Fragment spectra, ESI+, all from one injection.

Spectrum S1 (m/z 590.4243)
503.2112 : 7.1 / 447.2592 : 6.3 "C22H39O9+ (loss of C9H21N)" / 335.2573 : 5.8 / 291.2314 : 76.2 "C19H31O2+" / 273.2213 : 6.0 "C19H29O+"
247.2052 : 44.8 "C17H27O+" / 209.1169 : 13.4 "C12H17O3+" / 191.1064 : 5.0 "C12H15O2+" / 177.1120 : 22.8 / 165.0909 : 33.0 "C10H13O2+"
147.0803 : 11.1 "C10H11O+" / 133.0857 : 100.0 / 131.0700 : 5.1 "C6H11O3+" / 121.0646 : 25.2 "C8H9O+"
What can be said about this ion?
[M+NH4]+ of C31H56O9; a weak lead is CCCCCCCCCc1ccc(OCCOCCOCCOCCOCCOCCOCCOCCO)cc1 or something close to it. RT 1019 s.
Ranked candidates for C31H56O9 [M+NH4]+: CCCCCCCCCc1ccc(OCCOCCOCCOCCOCCOCCOCCOCCO)cc1 (29%) | CCCCCCC(C)(C)c1ccc(OCCOCCOCCOCCOCCOCCOCCOCCO)cc1 (6%) | CCC(C)CCC(CC)c1ccc(OCCOCCOCCOCCOCCOCCOCCOCCO)cc1 (4%) | CCCCC(CCCC)c1ccc(OCCOCCOCCOCCOCCOCCOCCOCCO)cc1 (4%) | CCCCCC(C)(CC)c1ccc(OCCOCCOCCOCCOCCOCCOCCOCCO)cc1 (3%) | not listed (54%)

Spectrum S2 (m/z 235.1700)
235.1677 : 100.0 "precursor" / 193.1221 : 7.9 "C12H17O2+ (loss of C3H6)" / 193.0203 : 10.9 / 179.1064 : 13.2 "C11H15O2+ (loss of C4H8)" / 178.1586 : 9.5
165.0908 : 20.3 "C10H13O2+ (loss of C5H10)" / 161.0958 : 33.1 "C11H13O+ (loss of C4H10O)" / 156.9990 : 7.5 / 151.0751 : 18.0 "C9H11O2+ (loss of C6H12)" / 137.0594 : 7.4 "C8H9O2+ (loss of C7H14)"
135.0801 : 13.9 "C9H11O+ (loss of C6H12O)" / 133.0645 : 9.9 "C9H9O+ (loss of C6H14O)" / 123.0439 : 7.0 "C7H7O2+ (loss of C8H16)" / 95.0854 : 18.6 "C7H11+ (loss of C8H12O2)"
What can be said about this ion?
Likely formula C15H22O2 ([M+H]+, ion C15H23O2+). RT 1024 s.

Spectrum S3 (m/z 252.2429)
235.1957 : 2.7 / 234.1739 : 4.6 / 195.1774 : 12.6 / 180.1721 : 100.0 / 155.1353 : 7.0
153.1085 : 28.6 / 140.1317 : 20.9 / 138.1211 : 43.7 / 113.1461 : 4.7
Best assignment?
Ion formula C15H30N3+; adduct and structure open. A better scan would help confirm this. Some main peaks are unassigned, so the spectrum may be mixed. RT 1030 s.

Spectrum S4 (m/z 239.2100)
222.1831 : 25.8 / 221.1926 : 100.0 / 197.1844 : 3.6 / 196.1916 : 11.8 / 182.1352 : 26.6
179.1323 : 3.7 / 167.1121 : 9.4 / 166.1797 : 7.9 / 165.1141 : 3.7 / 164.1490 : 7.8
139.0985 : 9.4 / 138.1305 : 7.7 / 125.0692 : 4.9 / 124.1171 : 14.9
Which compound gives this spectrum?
Ion formula C14H27N2O+; adduct and structure open. A better scan would help confirm this. Some main peaks are unassigned, so the spectrum may be mixed. RT 1032 s.

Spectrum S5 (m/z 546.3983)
459.2472 : 8.7 / 403.2318 : 15.6 "C20H35O8+ (loss of C9H21N)" / 339.2885 : 20.5 "C21H39O3+" / 335.2571 : 7.0 / 291.2312 : 71.4 "C19H31O2+"
247.2050 : 48.1 "C17H27O+" / 209.1168 : 21.9 "C12H17O3+" / 207.9977 : 36.4 / 177.1118 : 24.7 / 165.0907 : 45.6 "C10H13O2+"
147.0801 : 12.2 "C10H11O+" / 133.0856 : 100.0 / 121.0646 : 34.5 "C8H9O+" / 120.9660 : 5.5
Annotation?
[M+NH4]+ of C29H52O8; a weak lead is CCCCCCCCCc1ccc(OCCOCCOCCOCCOCCOCCOCCO)cc1 or something close to it. RT 1039 s.
Ranked candidates for C29H52O8 [M+NH4]+: CCCCCCCCCc1ccc(OCCOCCOCCOCCOCCOCCOCCO)cc1 (19%) | CCCCCCC(C)(C)c1ccc(OCCOCCOCCOCCOCCOCCOCCO)cc1 (17%) | not listed (64%)

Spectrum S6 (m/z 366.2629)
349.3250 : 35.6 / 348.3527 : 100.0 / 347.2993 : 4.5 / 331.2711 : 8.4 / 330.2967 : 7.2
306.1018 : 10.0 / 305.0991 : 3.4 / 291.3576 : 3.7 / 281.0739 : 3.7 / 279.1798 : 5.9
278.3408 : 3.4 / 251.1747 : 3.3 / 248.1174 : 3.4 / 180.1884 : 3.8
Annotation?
Tentative composition C21H36NO4+. A better scan would help confirm this. Some main peaks are unassigned, so the spectrum may be mixed. RT 1043 s.

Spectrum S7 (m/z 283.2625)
283.2588 : 53.8 / 227.0828 : 100.0 / 163.1474 : 21.2 / 151.1476 : 21.3 "C11H19+ (loss of C7H16O2)" / 149.1323 : 26.3 "C11H17+ (loss of C7H18O2)"
137.1320 : 35.0 "C10H17+ (loss of C8H18O2)" / 135.1166 : 31.5 "C10H15+ (loss of C8H20O2)" / 123.1167 : 65.0 "C9H15+ (loss of C9H20O2)" / 121.1010 : 39.5 "C9H13+ (loss of C9H22O2)" / 111.1169 : 26.5 "C8H15+ (loss of C10H20O2)"
109.1010 : 92.5 "C8H13+ (loss of C10H22O2)" / 107.0855 : 27.6 "C8H11+ (loss of C10H24O2)" / 97.1010 : 36.6 "C7H13+ (loss of C11H22O2)" / 95.0854 : 63.7 "C7H11+ (loss of C11H24O2)"
Identity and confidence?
Likely formula C18H34O2 ([M+H]+, ion C18H35O2+). RT 1051 s.

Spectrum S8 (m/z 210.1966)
210.1955 : 21.5 "precursor" / 193.1695 : 10.7 "C12H21N2+ (loss of NH3)" / 192.1378 : 7.2 / 168.1380 : 4.0 / 164.1067 : 10.8
153.1384 : 100.0 "C9H17N2+ (loss of C3H7N)" / 150.1278 : 4.8 "C10H16N+ (loss of C2H8N2)" / 149.1198 : 7.7 / 148.1118 : 9.3 / 138.1275 : 20.5 "C9H16N+ (loss of C3H8N2)"
136.1122 : 3.8 / 113.1071 : 5.9 "C6H13N2+ (loss of C6H11N)" / 98.0963 : 10.0 "C6H12N+ (loss of C6H12N2)" / 96.0807 : 3.5
What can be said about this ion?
Likely formula C12H23N3 ([M+H]+, ion C12H24N3+). RT 1054 s.

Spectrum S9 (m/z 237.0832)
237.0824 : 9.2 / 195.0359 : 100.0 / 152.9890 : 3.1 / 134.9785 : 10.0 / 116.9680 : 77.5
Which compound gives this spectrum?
Probably not a sample metabolite as such: calcium adduct ion, CaC8H21O3S+. RT 1055 s.

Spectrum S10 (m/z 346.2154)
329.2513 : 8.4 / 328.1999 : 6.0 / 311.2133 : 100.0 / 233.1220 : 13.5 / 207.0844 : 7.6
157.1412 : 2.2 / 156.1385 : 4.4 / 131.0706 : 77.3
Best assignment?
Tentative composition C24H28NO+. A better scan would help confirm this. Some main peaks are unassigned, so the spectrum may be mixed. RT 1065 s.

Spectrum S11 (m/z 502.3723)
485.3455 : 6.7 "C27H49O7+ (loss of NH3)" / 361.2723 : 25.4 / 359.2055 : 40.1 "C18H31O7+ (loss of C9H21N)" / 315.1797 : 5.7 "C16H27O6+ (loss of C11H25NO)" / 291.2311 : 69.0
271.1537 : 9.5 "C14H23O5+" / 247.2052 : 38.2 "C17H27O+" / 209.1169 : 26.1 "C12H17O3+" / 177.1118 : 21.8 / 165.0907 : 66.6 "C10H13O2+"
164.0083 : 6.4 / 147.0801 : 11.7 "C10H11O+" / 133.0856 : 100.0 / 121.0646 : 47.6 "C8H9O+"
Which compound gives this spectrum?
[M+NH4]+ of C27H48O7; a weak lead is CCCCCCCCCc1ccc(OCCOCCOCCOCCOCCOCCO)cc1 or something close to it. RT 1065 s.
Ranked candidates for C27H48O7 [M+NH4]+: CCCCCCCCCc1ccc(OCCOCCOCCOCCOCCOCCO)cc1 (34%) | CCCCCCC(C)(C)c1ccc(OCCOCCOCCOCCOCCOCCO)cc1 (29%) | CCC(C)CCC(CC)c1ccc(OCCOCCOCCOCCOCCOCCO)cc1 (4%) | not listed (33%)

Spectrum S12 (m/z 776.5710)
510.3513 : 2.4 / 483.7029 : 2.2 / 442.2919 : 2.4 / 291.8850 : 2.6 / 260.9193 : 2.6
177.1119 : 25.4 "C8H17O4+" / 169.1954 : 3.8 / 133.0856 : 100.0 "C6H13O3+" / 131.0698 : 5.3 "C6H11O3+" / 117.0909 : 16.0 "C6H13O2+"
113.1321 : 2.7 / 111.1165 : 2.5 / 99.1166 : 2.4 / 97.1010 : 3.0
Annotation?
[M+NH4]+ of C38H78O14; a weak lead is CCCCCCCCCCCCOCCOCCOCCOCCOCCOCCOCCOCCOCCOCCOCCOCCOCCO or something close to it. RT 1075 s.
Ranked candidates for C38H78O14 [M+NH4]+: CCCCCCCCCCCCOCCOCCOCCOCCOCCOCCOCCOCCOCCOCCOCCOCCOCCO (56%) | not listed (44%)

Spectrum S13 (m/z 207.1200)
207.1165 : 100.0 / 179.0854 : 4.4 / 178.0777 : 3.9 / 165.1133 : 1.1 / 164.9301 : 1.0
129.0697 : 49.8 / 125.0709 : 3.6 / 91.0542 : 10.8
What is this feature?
Low-mass fragments fit 125.0709 C6H9N2O+, 91.0542 C7H7+. Possible markers: 91.0542 (benzyl or tropylium). Formula candidates: C13H19S+ (score 0.29, explains 54%). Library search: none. RT 1092 s.

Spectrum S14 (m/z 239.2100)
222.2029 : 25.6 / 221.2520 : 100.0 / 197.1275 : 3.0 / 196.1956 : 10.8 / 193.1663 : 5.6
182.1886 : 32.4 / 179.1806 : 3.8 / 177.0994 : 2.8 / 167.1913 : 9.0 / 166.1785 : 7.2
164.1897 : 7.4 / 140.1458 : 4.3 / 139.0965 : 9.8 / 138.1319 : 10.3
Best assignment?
Ion formula C14H27N2O+; adduct and structure open. A better scan would help confirm this. Some main peaks are unassigned, so the spectrum may be mixed. RT 1094 s.

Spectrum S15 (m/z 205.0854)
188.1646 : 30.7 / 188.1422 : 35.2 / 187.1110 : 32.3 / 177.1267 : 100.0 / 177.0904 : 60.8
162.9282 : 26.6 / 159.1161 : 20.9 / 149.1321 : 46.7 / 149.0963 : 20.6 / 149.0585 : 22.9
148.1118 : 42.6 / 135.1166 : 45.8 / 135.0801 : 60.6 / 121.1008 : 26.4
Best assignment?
Ion formula C12H13O3+; adduct and structure open. RT 1098 s.

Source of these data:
Organism or sample type: Homo sapiens
Instrument: LTQ Orbitrap Velos
Time: 48 h
Material: primary human airway epithelial cells
Method: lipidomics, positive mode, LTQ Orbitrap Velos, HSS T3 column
Treatment: mock infection
Extract: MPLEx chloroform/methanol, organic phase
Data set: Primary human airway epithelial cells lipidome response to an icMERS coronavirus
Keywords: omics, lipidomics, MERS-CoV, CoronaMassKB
